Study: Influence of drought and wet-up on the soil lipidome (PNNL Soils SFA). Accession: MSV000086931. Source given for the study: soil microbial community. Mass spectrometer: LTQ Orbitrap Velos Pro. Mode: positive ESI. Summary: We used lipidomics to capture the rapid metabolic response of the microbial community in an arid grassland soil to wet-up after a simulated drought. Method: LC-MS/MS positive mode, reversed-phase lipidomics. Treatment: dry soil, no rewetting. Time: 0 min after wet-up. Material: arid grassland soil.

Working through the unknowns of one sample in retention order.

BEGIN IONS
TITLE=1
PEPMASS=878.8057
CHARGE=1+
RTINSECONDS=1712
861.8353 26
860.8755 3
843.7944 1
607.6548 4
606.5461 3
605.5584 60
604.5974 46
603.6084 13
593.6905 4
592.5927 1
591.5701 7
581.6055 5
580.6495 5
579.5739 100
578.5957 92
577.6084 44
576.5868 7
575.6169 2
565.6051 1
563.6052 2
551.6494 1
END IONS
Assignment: Tentative composition C55H106NO6+. The selected precursor is its M+2 isotope peak.

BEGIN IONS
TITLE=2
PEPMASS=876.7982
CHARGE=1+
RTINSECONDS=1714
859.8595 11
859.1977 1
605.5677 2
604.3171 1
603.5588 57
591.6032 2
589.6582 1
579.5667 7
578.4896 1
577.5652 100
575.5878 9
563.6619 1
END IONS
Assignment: Tentative composition C55H106NO6+. A better scan would help confirm this.

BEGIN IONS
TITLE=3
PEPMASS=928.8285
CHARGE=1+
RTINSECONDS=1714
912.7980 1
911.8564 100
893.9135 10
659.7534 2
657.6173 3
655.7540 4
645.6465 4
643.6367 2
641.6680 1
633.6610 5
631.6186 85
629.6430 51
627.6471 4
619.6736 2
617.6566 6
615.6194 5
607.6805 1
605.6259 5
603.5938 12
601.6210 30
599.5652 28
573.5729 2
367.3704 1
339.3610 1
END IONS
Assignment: Ion formula C59H110NO6+; adduct and structure open. A better scan would help confirm this.

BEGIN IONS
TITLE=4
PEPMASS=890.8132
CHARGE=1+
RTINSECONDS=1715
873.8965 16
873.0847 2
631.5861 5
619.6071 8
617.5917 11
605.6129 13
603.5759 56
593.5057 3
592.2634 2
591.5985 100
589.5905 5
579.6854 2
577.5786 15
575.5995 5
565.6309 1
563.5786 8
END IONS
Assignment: Tentative composition C56H108NO6+. A better scan would help confirm this.

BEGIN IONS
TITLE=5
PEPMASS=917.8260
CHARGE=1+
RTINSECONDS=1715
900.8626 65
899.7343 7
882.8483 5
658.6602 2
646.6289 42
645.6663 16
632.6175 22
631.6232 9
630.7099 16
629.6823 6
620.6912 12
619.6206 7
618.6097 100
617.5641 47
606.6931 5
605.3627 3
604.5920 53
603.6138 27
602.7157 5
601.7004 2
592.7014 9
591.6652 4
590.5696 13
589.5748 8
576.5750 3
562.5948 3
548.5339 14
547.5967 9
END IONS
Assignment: Tentative composition C57H109N2O6+. This ion alone may not settle the call.

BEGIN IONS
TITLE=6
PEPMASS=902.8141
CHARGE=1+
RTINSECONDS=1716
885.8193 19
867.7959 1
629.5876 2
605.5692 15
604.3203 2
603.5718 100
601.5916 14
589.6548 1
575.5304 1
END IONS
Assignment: Tentative composition C57H108NO6+.

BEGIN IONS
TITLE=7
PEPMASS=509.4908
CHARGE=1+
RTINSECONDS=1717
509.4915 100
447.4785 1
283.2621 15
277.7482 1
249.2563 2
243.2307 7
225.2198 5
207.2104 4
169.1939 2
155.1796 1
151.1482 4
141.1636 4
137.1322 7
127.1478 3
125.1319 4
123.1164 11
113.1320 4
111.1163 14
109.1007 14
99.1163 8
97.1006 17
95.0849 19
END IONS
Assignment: Peaks explained: 283.2621 C18H35O2+, 123.1164 C9H15+, 111.1163 C8H15+, 109.1007 C8H13+, 97.1006 C7H13+, 95.0849 C7H11+. Tentative composition C33H65O3+.

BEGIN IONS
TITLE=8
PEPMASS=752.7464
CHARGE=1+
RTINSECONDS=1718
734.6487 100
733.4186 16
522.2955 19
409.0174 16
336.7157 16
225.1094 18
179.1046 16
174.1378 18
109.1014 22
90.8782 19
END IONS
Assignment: Tentative composition C48H98NO4+.
